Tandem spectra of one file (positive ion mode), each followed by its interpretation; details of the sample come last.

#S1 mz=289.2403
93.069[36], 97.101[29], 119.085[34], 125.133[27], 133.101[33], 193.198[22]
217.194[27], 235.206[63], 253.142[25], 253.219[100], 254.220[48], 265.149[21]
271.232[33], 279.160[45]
Ion formula probably C16H33O4+. A better scan would help confirm this. RT 5.1 min.
Peak assignments: 93.069 = C7H9+ | 97.101 = C7H13+ | 119.085 = C9H11+ | 125.133 = C9H17+ | 133.101 = C10H13+ | 193.198 = C14H25+ loss of C2H8O4 | 235.206 = C16H27O+ loss of 3 H2O | 253.219 = C16H29O2+ loss of 2 H2O
Chance of each structure for C16H32O4 [M+H]+: 7,16-dihydroxyhexadecanoic acid, O=C(O)CCCCCC(O)CCCCCCCCCO (0.06) | 8,16-dihydroxyhexadecanoic acid, O=C(O)CCCCCCC(O)CCCCCCCCO (0.05) | 9,15-dihydroxyhexadecanoic acid, CC(O)CCCCCC(O)CCCCCCCC(=O)O (0.05) | not listed (0.84)

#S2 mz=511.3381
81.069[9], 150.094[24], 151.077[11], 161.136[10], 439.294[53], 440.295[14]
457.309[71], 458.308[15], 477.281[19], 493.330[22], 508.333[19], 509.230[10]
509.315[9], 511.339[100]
Ion formula probably C27H47N2O7+. A better scan would help confirm this. RT 5.1 min.
Peak assignments: 151.077 = C9H11O2+ | 457.309 = C27H41N2O4+ loss of 3 H2O | 493.330 = C27H45N2O6+ loss of H2O | 511.339 = C27H47N2O7+ (precursor)

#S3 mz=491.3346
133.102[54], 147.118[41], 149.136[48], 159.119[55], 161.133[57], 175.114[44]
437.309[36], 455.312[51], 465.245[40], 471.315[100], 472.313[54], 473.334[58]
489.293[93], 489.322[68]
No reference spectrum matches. No confident formula. Neutral losses: 2 H2O to 455.312. Low-mass fragments fit 147.118 C11H15+, 133.102 C10H13+. RT 5.1 min.

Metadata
Species: Mus musculus
Mass spectrometer: maXis
Antibiotics: none
Health: CD8KO
Method: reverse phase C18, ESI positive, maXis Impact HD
Strain: C57Bl/6
Treatment: normal chow diet
Extract: ethanol-water (9:1)
Genotype: Cd8a knockout
Material: feces
Time: 6 months
Study: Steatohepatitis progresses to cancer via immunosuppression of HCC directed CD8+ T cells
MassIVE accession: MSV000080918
